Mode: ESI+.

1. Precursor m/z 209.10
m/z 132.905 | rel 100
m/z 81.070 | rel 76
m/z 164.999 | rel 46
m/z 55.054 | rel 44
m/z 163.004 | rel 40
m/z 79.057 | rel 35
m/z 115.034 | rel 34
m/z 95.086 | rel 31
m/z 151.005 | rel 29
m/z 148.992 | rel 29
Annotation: Reads as inorganic or metal-containing ion. This scan alone may not settle the call. Estimated probability 0.78. RT = 997 s

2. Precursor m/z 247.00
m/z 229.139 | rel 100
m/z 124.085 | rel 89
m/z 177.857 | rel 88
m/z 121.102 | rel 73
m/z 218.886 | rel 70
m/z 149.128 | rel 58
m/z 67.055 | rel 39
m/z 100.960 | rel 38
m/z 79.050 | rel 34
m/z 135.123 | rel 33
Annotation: Reads as inorganic or metal-containing ion. This scan alone may not settle the call. Estimated probability 0.78. RT = 997 s

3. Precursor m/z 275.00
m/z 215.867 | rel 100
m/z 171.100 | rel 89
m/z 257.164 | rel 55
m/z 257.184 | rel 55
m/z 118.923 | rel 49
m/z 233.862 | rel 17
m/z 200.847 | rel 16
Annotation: Reads as inorganic or metal-containing ion. This scan alone may not settle the call. Estimated probability 0.78. RT = 997 s

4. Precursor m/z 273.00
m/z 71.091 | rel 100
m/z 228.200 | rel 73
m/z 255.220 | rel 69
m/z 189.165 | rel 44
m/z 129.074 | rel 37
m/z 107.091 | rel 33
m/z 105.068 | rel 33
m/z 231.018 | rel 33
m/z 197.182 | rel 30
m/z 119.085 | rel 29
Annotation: Reads as inorganic or metal-containing ion. This scan alone may not settle the call. Estimated probability 0.78. RT = 997 s

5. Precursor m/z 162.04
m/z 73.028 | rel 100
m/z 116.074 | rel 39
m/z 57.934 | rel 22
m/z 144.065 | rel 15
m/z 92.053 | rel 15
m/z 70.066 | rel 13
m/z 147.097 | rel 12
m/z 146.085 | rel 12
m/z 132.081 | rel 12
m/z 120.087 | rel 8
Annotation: By mass alone: 73.028 C3H5O2+. No confident formula. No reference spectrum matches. RT = 997 s

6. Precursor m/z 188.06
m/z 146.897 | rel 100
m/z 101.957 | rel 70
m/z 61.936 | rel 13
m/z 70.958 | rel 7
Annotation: Reads as inorganic or metal-containing ion. This scan alone may not settle the call. Estimated probability 0.78. RT = 998 s

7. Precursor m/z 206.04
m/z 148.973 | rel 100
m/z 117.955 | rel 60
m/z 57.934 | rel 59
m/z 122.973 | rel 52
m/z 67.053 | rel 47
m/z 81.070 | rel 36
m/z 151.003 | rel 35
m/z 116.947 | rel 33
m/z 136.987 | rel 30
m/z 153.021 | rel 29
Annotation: No confident formula. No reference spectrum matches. RT = 998 s

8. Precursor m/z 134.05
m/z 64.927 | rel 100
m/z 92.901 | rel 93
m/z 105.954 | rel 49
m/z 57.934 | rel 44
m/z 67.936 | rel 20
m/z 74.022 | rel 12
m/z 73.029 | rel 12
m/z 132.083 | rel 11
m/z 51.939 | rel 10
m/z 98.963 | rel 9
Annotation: Reads as inorganic or metal-containing ion. Estimated probability 0.80. RT = 998 s

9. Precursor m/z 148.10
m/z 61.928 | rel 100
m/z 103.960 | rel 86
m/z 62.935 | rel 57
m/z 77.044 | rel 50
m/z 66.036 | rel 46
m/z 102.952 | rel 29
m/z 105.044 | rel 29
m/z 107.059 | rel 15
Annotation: Reads as inorganic or metal-containing ion. This scan alone may not settle the call. Estimated probability 0.78. RT = 998 s

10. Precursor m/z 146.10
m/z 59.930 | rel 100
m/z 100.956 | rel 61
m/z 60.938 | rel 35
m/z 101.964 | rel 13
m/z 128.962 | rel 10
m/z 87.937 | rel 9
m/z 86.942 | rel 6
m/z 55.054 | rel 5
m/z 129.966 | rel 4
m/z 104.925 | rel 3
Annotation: Reads as inorganic or metal-containing ion. Estimated probability 0.80. RT = 998 s

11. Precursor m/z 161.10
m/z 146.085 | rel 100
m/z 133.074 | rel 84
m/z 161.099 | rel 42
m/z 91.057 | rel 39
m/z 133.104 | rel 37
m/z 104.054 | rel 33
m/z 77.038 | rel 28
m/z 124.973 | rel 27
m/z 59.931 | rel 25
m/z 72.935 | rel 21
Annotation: No confident formula. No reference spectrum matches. RT = 998 s

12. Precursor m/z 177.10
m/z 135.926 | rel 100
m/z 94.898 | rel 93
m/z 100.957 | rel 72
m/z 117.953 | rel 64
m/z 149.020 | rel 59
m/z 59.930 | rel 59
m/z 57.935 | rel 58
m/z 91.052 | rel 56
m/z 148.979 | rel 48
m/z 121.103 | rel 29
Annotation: No confident formula. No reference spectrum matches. RT = 999 s

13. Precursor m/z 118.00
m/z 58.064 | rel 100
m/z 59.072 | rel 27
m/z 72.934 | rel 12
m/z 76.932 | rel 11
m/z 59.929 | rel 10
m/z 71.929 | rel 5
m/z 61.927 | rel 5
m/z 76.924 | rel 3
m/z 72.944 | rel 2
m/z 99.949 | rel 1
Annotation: Reads as inorganic or metal-containing ion. This scan alone may not settle the call. Estimated probability 0.78. RT = 999 s

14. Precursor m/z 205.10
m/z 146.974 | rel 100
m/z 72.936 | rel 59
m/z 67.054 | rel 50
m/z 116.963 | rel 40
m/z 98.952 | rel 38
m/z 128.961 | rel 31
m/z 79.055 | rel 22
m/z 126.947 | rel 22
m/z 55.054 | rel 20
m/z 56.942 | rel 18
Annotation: By mass alone: 55.054 C4H7+. No confident formula. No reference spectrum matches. RT = 999 s

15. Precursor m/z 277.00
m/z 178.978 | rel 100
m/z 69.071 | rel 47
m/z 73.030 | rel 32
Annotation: Reads as inorganic or metal-containing ion. This scan alone may not settle the call. Estimated probability 0.78. RT = 999 s

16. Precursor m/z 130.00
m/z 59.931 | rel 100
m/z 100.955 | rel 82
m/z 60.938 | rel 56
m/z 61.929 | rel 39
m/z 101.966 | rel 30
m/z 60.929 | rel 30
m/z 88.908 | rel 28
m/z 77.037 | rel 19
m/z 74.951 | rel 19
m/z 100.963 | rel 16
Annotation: Reads as inorganic or metal-containing ion. Estimated probability 0.80. RT = 999 s

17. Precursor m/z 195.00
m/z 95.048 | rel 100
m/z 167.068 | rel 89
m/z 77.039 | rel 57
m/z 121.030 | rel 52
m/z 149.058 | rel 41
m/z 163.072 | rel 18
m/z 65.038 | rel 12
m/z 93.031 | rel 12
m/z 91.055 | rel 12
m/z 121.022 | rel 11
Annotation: No confident formula. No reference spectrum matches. RT = 999 s

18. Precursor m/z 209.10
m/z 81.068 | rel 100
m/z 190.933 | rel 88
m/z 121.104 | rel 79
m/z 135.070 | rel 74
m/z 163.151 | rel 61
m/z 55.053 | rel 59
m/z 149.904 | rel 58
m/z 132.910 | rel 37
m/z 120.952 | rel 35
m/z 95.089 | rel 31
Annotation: Reads as inorganic or metal-containing ion. This scan alone may not settle the call. Estimated probability 0.78. RT = 999 s

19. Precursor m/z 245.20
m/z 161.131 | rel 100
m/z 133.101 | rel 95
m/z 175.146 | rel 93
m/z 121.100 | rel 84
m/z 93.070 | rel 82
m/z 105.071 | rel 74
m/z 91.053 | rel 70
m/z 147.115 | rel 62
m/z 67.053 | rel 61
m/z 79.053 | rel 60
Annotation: Reads as inorganic or metal-containing ion. This scan alone may not settle the call. Estimated probability 0.78. RT = 999 s

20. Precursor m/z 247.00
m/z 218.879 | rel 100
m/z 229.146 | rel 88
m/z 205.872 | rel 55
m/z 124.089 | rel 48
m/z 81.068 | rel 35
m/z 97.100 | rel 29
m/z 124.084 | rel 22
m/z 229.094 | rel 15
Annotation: Reads as inorganic or metal-containing ion. This scan alone may not settle the call. Estimated probability 0.78. RT = 999 s

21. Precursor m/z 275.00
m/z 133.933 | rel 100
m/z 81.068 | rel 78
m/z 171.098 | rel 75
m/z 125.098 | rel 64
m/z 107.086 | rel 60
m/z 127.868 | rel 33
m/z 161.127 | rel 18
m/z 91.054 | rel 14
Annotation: Reads as inorganic or metal-containing ion. This scan alone may not settle the call. Estimated probability 0.78. RT = 1000 s

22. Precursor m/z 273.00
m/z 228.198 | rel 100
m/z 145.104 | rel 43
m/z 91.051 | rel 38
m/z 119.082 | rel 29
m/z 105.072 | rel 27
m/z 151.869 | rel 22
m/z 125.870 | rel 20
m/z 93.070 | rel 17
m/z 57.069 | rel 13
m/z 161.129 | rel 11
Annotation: No confident formula. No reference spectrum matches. RT = 1000 s

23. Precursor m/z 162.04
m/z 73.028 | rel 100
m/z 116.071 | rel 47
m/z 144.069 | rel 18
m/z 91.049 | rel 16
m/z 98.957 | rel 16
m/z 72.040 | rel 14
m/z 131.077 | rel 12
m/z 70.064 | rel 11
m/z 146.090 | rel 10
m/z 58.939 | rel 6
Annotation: By mass alone: 73.028 C3H5O2+. No confident formula. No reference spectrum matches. RT = 1000 s

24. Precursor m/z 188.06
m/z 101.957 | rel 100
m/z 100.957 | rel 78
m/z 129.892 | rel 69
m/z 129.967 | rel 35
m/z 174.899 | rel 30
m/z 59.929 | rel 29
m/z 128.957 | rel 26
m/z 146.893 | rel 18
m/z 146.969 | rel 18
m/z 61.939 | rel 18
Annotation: Reads as inorganic or metal-containing ion. This scan alone may not settle the call. Estimated probability 0.78. RT = 1000 s

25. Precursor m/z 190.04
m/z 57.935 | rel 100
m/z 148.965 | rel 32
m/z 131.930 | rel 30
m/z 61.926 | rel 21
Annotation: Reads as inorganic or metal-containing ion. This scan alone may not settle the call. Estimated probability 0.78. RT = 1000 s

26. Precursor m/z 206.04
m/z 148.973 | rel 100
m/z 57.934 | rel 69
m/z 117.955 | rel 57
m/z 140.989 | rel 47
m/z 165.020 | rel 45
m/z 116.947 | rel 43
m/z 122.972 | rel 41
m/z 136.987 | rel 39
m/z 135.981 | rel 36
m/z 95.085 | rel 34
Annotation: No confident formula. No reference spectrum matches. RT = 1000 s

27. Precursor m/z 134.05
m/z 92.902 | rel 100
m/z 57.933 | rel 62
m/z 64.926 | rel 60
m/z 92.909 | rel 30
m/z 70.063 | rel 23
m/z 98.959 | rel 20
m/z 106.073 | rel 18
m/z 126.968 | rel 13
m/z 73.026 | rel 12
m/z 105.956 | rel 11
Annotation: Reads as inorganic or metal-containing ion. Estimated probability 0.80. RT = 1000 s

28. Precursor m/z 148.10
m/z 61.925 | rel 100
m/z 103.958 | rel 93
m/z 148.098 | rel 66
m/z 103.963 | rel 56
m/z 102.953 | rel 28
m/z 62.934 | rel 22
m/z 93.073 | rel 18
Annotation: Reads as inorganic or metal-containing ion. Estimated probability 0.80. RT = 1001 s

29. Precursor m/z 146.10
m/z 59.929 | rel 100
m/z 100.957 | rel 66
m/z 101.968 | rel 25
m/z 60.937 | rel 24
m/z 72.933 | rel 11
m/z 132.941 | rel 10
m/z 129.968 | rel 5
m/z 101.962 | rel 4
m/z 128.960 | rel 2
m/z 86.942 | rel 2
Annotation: Reads as inorganic or metal-containing ion. Estimated probability 0.80. RT = 1001 s

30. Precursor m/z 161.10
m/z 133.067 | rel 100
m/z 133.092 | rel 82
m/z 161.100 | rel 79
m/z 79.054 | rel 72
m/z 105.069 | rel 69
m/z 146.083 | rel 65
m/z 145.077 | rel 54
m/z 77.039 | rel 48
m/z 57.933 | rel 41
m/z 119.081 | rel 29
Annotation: No confident formula. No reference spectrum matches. RT = 1001 s

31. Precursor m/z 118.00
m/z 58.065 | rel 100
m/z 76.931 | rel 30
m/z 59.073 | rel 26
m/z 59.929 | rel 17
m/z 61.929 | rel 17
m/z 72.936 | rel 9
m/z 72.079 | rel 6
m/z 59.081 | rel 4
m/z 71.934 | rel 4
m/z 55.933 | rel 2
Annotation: Reads as inorganic or metal-containing ion. This scan alone may not settle the call. Estimated probability 0.78. RT = 1001 s

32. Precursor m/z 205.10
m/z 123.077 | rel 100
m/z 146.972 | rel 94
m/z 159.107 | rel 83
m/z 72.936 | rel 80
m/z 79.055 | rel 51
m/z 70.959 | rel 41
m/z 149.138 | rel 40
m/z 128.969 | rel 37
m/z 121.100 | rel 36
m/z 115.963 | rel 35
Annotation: By mass alone: 79.055 C6H7+. No confident formula. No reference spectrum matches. RT = 1001 s

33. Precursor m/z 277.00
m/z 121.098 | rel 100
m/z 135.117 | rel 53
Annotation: Reads as inorganic or metal-containing ion. This scan alone may not settle the call. Estimated probability 0.78. RT = 1001 s

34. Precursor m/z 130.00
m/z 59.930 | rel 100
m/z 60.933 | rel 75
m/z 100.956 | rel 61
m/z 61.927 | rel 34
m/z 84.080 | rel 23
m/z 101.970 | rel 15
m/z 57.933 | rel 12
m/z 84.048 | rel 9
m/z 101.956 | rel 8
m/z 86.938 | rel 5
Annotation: Reads as inorganic or metal-containing ion. Estimated probability 0.80. RT = 1002 s

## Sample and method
Organism or sample type: Mus musculus
MS platform: ABI Sciex 5600 TripleTOF
Study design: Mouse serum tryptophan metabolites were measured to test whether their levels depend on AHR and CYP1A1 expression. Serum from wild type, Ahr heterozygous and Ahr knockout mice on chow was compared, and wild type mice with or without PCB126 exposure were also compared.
Treatment: none (chow diet)
Genotype: wild type
Material: serum
This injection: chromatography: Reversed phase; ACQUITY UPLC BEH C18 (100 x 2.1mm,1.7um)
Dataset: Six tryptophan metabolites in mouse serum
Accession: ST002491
